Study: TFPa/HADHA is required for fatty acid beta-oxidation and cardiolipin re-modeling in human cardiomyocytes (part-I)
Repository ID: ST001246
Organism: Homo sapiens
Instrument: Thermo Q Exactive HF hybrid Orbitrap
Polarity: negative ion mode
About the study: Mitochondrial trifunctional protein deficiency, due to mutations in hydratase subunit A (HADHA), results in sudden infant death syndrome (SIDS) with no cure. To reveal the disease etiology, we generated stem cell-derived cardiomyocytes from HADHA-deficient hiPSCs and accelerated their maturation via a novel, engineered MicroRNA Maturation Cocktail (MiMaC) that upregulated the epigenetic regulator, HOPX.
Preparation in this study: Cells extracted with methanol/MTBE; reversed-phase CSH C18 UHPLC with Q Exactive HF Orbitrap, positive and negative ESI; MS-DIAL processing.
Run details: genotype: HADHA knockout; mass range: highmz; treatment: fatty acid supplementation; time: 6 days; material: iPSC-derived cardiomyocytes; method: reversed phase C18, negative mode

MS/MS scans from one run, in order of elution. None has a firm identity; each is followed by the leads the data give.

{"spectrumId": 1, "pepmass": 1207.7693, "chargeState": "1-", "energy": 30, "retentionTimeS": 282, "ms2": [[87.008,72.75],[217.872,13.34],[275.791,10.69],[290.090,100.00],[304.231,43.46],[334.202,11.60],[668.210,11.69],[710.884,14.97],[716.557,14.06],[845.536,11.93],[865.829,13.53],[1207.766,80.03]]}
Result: [M-H]- of C61H112N2O21; a weak lead is GM3 d20:1/18:0, CCCCCCCCCCCCCCCC=CC(O)C(COC1OC(CO)C(OC2OC(CO)C(O)C(OC3(C(=O)O)CC(O)C(NC(C)=O)C(C(O)C(O)CO)O3)C2O)C(O)C1O)NC(=O)CCCCCCCCCCCCCCCCC or something close to it.

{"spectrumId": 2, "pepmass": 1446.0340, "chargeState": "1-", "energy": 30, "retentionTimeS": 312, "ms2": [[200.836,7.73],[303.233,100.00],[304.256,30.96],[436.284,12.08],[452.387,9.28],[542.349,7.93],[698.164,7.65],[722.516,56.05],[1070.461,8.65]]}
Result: Probably PE O-36:5, C41H74NO7P, as [2M-H]-. Another ion of the same compound would help confirm this.
Assigned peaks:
303.233 C20H31O2-
452.387 C24H55NO4P-

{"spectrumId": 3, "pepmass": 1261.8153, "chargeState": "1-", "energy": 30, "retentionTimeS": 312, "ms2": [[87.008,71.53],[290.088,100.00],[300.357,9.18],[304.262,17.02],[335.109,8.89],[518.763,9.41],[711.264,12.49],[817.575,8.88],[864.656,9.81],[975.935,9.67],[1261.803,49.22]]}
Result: [M-H]- of C65H118N2O21; a weak lead is GM3 d20:1/22:1, CCCCCCCCC=CCCCCCCCCCCCC(=O)NC(COC1OC(CO)C(OC2OC(CO)C(O)C(OC3(C(=O)O)CC(O)C(NC(C)=O)C(C(O)C(O)CO)O3)C2O)C(O)C1O)C(O)C=CCCCCCCCCCCCCCCC or something close to it. Likely class: Sphingolipids.
Structure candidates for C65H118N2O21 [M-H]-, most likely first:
GM3 d18:1/24:1, CCCCCCCCC=CCCCCCCCCCCCCCC(=O)NC(COC1OC(CO)C(OC2OC(CO)C(O)C(OC3(C(=O)O)CC(O)C(NC(C)=O)C(C(O)C(O)CO)O3)C2O)C(O)C1O)C(O)C=CCCCCCCCCCCCCC (23%)
GM3 d20:1/22:1, CCCCCCCCC=CCCCCCCCCCCCC(=O)NC(COC1OC(CO)C(OC2OC(CO)C(O)C(OC3(C(=O)O)CC(O)C(NC(C)=O)C(C(O)C(O)CO)O3)C2O)C(O)C1O)C(O)C=CCCCCCCCCCCCCCCC (9%)
CCCCCCC=CCCCCCCCCCC(=O)NC(COC1OC(CO)C(OC2OC(CO)C(O)C(OC3(C(=O)O)CC(O)C(NC(C)=O)C(C(O)C(O)CO)O3)C2O)C(O)C1O)C(O)C=CCCCCCCCCCCCCCCCCCCC (4%)
CCCCCCCCC=CCCCCCC(=O)NC(COC1OC(CO)C(OC2OC(CO)C(O)C(OC3(C(=O)O)CC(O)C(NC(C)=O)C(C(O)C(O)CO)O3)C2O)C(O)C1O)C(O)C=CCCCCCCCCCCCCCCCCCCCCC (4%)
none of these (60%)
Assigned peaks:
290.088 C11H16NO8-
864.656 C50H90NO10-
1261.803 C65H117N2O21- (precursor)

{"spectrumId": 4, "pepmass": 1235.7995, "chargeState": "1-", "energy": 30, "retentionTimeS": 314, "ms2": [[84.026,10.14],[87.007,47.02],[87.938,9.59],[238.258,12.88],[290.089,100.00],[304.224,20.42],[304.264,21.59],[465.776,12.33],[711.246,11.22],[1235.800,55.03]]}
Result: Ion formula probably C63H115N2O21-. Likely class: Sphingolipids.
Structure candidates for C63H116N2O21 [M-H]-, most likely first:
GM3 d18:1/22:0, CCCCCCCCCCCCCC=CC(O)C(COC1OC(CO)C(OC2OC(CO)C(O)C(OC3(C(=O)O)CC(O)C(NC(C)=O)C(C(O)C(O)CO)O3)C2O)C(O)C1O)NC(=O)CCCCCCCCCCCCCCCCCCCCC (5%)
GM3 d20:0/20:1, CCCCCCCCC=CCCCCCCCCCC(=O)NC(COC1OC(CO)C(OC2OC(CO)C(O)C(OC3(C(=O)O)CC(O)C(NC(C)=O)C(C(O)C(O)CO)O3)C2O)C(O)C1O)C(O)CCCCCCCCCCCCCCCCC (5%)
none of these (90%)
Assigned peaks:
290.089 C11H16NO8-
304.264 C20H34NO-
1235.800 C63H115N2O21- (precursor)

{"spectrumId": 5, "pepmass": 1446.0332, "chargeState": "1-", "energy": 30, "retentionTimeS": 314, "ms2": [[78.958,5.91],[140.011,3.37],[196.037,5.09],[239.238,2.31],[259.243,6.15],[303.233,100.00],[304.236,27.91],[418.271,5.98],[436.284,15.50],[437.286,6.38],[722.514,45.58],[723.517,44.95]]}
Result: Ion formula probably C82H147N2O14P2-. Another ion of the same compound would help confirm this.

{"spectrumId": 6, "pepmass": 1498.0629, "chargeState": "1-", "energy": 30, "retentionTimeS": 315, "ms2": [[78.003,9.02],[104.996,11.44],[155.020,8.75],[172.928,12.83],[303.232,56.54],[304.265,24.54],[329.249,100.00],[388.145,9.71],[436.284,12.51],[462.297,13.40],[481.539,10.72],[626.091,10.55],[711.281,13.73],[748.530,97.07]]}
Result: Probably PE O-38:6, C43H76NO7P, as [2M-H]-. Another ion of the same compound would help confirm this.
Assigned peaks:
155.020 C3H7O7-
303.232 C20H31O2-
304.265 C20H34NO-

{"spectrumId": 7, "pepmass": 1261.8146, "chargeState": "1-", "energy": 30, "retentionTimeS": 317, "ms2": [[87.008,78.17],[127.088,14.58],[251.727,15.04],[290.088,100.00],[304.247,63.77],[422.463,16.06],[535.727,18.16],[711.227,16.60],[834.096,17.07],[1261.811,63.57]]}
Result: Ion formula probably C65H117N2O21-. This scan alone may not settle the call.

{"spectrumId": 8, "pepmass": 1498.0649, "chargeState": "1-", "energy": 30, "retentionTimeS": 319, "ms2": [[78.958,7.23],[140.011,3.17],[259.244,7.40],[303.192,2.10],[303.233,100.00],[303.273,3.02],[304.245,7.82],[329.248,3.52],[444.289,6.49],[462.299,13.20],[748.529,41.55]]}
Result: Ion formula probably C86H151N2O14P2-. Another ion of the same compound would help confirm this.
Assigned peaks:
259.244 C19H31-
303.233 C20H31O2-

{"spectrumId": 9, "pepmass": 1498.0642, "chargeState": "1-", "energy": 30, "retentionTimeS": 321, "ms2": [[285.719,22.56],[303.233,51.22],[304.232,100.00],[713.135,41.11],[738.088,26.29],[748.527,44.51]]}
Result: Ion formula probably C86H151N2O14P2-. Likely class: Glycerophospholipids. Another ion of the same compound would help confirm this.
Assigned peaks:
303.233 C20H31O2-

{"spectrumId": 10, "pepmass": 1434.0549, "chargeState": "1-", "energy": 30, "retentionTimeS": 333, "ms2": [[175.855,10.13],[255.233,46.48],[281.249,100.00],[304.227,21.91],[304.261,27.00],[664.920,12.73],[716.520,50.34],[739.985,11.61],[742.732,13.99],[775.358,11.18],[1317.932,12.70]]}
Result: Probably PE 34:1, C39H76NO8P, as [2M-H]-. Another ion of the same compound would help confirm this.
Assigned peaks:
255.233 C16H31O2-
304.227 C19H30NO2-
1317.932 C71H135N2O15P2-

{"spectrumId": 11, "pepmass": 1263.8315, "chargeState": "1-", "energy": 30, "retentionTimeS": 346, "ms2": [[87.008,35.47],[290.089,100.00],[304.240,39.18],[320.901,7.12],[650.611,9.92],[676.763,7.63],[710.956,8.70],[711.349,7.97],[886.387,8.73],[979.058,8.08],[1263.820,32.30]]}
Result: [M-H]- of C65H120N2O21; a weak lead is GM3 d20:1/22:0, CCCCCCCCCCCCCCCC=CC(O)C(COC1OC(CO)C(OC2OC(CO)C(O)C(OC3(C(=O)O)CC(O)C(NC(C)=O)C(C(O)C(O)CO)O3)C2O)C(O)C1O)NC(=O)CCCCCCCCCCCCCCCCCCCCC or something close to it. Likely class: Sphingolipids. This scan alone may not settle the call.
Structure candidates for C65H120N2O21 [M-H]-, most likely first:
GM3 d18:1/24:0, CCCCCCCCCCCCCC=CC(O)C(COC1OC(CO)C(OC2OC(CO)C(O)C(OC3(C(=O)O)CC(O)C(NC(C)=O)C(C(O)C(O)CO)O3)C2O)C(O)C1O)NC(=O)CCCCCCCCCCCCCCCCCCCCCCC (10%)
GM3 d20:1/22:0, CCCCCCCCCCCCCCCC=CC(O)C(COC1OC(CO)C(OC2OC(CO)C(O)C(OC3(C(=O)O)CC(O)C(NC(C)=O)C(C(O)C(O)CO)O3)C2O)C(O)C1O)NC(=O)CCCCCCCCCCCCCCCCCCCCC (8%)
none of these (82%)
Assigned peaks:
290.089 C11H16NO8-
304.240 C20H32O2-•
1263.820 C65H119N2O21- (precursor)

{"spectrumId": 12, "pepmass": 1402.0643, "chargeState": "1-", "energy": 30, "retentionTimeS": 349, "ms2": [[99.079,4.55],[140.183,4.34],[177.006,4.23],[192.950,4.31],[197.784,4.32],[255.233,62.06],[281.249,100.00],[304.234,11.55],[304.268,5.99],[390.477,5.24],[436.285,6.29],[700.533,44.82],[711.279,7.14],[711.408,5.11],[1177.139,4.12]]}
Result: Probably PE O-34:2, C39H76NO7P, as [2M-H]-. Another ion of the same compound would help confirm this.
Assigned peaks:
177.006 C4H6N2O4P-
255.233 C16H31O2-
436.285 C28H38NO3-

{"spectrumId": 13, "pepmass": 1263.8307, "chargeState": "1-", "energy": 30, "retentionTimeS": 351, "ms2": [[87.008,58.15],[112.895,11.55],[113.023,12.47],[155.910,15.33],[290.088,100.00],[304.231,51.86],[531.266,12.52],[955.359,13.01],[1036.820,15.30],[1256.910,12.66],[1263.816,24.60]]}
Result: [M-H]- of C65H120N2O21; a weak lead is GM3 d20:1/22:0, CCCCCCCCCCCCCCCC=CC(O)C(COC1OC(CO)C(OC2OC(CO)C(O)C(OC3(C(=O)O)CC(O)C(NC(C)=O)C(C(O)C(O)CO)O3)C2O)C(O)C1O)NC(=O)CCCCCCCCCCCCCCCCCCCCC or something close to it.

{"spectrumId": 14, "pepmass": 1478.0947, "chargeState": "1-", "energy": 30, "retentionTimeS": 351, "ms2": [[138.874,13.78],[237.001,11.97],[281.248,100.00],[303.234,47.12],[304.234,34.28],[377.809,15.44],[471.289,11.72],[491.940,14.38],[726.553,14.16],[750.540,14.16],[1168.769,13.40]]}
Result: Ion formula probably C84H155N2O14P2-.
Assigned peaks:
1168.769 C64H114O14P2-•

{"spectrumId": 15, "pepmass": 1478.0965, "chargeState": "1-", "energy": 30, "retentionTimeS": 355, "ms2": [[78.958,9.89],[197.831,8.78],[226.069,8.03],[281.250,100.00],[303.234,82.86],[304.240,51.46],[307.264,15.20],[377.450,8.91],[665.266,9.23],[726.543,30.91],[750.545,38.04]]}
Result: Ion formula probably C84H155N2O14P2-. Another ion of the same compound would help confirm this.
Assigned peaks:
303.234 C20H31O2-
307.264 C20H35O2-
